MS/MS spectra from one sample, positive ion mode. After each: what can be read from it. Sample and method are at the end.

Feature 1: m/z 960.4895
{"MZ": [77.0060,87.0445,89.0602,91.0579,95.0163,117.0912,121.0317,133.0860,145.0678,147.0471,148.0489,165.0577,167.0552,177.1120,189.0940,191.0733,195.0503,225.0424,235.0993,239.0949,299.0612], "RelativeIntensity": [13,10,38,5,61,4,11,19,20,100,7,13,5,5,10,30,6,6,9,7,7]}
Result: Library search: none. No formula scored well. Small ions: 89.0602 C4H9O2+, 87.0445 C4H7O2+. Commonly read as 89.0602 (polyethylene glycol unit), though other structures fit. tR 6.3 min.

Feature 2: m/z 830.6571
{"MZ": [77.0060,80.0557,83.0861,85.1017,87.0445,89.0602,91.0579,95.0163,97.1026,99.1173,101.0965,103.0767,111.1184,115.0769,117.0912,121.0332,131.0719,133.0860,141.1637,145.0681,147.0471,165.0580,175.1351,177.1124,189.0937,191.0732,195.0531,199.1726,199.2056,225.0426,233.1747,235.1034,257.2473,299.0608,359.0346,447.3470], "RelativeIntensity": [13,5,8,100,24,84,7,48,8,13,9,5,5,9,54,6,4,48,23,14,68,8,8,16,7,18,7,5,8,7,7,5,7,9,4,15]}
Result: C43H92NO13+; most likely C43H88O13 as [M+NH4]+. No structure assigned. Class: Organooxygen compounds. A better scan would help confirm this. (p = 0.87). tR 6.2 min.
Peaks: 447.3470 C28H47O4+ | 299.0608 C9H15O11+ | 257.2473 C16H33O2+ | 233.1747 C12H25O4+ | 199.2056 C13H27O+ | 191.0732 C14H9N+• | 177.1124 C8H17O4+ | 141.1637 C10H21+ | 117.0912 C6H13O2+ | 101.0965 C6H13O+ | 99.1173 C7H15+ | 89.0602 C4H9O2+ | 87.0445 C4H7O2+ | 85.1017 C6H13+ | 83.0861 C6H11+

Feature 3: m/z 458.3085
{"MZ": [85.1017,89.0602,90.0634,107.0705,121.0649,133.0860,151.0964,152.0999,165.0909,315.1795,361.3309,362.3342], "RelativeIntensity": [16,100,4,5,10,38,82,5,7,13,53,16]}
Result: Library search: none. Ranked ion formulas (unconfirmed): C22H45NNaO7+ 0.14. Small ions: 121.0649 C8H9O+, 107.0705 C4H11O3+, 89.0602 C4H9O2+, 85.1017 C6H13+. Commonly read as 89.0602 (polyethylene glycol unit), though other structures fit. tR 6.2 min.

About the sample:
Source given for the study: environmental samples
Mass spectrometer: Q-Exactive
Preparation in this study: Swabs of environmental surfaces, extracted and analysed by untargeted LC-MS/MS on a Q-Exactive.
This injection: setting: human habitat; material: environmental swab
Study: MS Human Habitat Group 2
